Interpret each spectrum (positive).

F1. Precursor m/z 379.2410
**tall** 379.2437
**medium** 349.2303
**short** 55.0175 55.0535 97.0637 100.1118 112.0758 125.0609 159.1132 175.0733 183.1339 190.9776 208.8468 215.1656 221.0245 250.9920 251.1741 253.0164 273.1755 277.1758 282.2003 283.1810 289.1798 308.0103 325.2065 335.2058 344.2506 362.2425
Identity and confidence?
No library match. No confident formula. Losses from the precursor: CH2O to 349.2303. By mass alone: 112.0758 C6H10NO+, 100.1118 C6H14N+, 55.0535 C4H7+, 55.0175 C3H3O+.

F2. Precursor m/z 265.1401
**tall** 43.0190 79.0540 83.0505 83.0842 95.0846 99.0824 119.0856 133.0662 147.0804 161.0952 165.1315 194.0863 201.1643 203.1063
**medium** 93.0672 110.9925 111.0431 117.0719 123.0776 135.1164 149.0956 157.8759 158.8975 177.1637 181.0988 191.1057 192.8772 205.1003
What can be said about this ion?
Ion formula probably C13H22NaO4+. This scan alone may not settle the call.

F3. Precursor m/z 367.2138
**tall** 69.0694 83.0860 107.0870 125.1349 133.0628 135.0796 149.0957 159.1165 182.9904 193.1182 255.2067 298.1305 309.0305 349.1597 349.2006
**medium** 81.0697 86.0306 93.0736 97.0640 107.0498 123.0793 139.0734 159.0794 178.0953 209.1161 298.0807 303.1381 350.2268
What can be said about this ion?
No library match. No confident formula. By mass alone: 159.1165 C12H15+, 107.0498 C7H7O+, 83.0860 C6H11+, 81.0697 C6H9+, 69.0694 C5H9+.

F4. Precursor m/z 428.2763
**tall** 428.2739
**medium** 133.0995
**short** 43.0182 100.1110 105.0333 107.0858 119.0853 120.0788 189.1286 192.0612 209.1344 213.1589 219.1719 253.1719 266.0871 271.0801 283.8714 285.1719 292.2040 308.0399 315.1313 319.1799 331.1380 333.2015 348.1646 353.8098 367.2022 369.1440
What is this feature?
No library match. No confident formula. By mass alone: 119.0853 C9H11+, 107.0858 C8H11+, 43.0182 C2H3O+.

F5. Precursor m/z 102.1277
**tall** 46.0658 [C2H8N+ (C4H8 lost)] 58.0653 [C3H8N+ (C3H8 lost)] 72.9370 74.0961 [C4H12N+ (C2H4 lost)]
**medium** 41.0391 [C3H5+ (C3H11N lost)] 56.0489 57.9339 60.9875 73.0509 73.9378 83.9295 84.9350 102.1276 [C6H16N+ (precursor)]
**short** 69.9436 72.0825 78.0425 85.9372
What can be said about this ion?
C6H16N+; most likely C6H15N as [M+H]+. No structure assigned. This scan alone may not settle the call. (p = 0.79).
Chance of each structure for C6H15N [M+H]+: Triethylamine, CCN(CC)CC, p=33%; hexylamine, CCCCCCN, p=9%; methanidyl(pentan-2-yl)azanium, [CH2-][NH2+]C(C)CCC, p=3%; not listed, p=55%

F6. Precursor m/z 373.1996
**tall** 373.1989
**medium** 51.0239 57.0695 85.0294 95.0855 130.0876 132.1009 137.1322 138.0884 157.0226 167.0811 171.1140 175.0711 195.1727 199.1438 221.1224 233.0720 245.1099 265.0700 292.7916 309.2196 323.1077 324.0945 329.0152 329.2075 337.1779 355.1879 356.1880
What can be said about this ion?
Composition C22H29O5+; not identified further.

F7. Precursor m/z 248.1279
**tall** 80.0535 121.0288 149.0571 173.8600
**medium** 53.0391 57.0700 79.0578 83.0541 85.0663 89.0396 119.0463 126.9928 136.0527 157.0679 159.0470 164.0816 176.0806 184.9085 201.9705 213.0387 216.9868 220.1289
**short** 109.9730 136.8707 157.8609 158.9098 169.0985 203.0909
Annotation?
Ion formula probably C14H18NO3+. Some main peaks are unassigned, so the spectrum may be mixed.

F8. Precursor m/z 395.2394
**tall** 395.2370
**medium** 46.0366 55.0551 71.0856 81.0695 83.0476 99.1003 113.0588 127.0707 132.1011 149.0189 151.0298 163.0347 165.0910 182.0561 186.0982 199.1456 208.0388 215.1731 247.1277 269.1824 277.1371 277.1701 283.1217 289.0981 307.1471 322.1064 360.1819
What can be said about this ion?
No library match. No confident formula. By mass alone: 81.0695 C6H9+, 71.0856 C5H11+.

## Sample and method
Source: Homo sapiens
Mass spectrometer: 6545 Q-TOF LC/MS
Data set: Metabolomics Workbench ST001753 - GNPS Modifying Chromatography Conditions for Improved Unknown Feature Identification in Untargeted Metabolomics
Keywords: GNPS
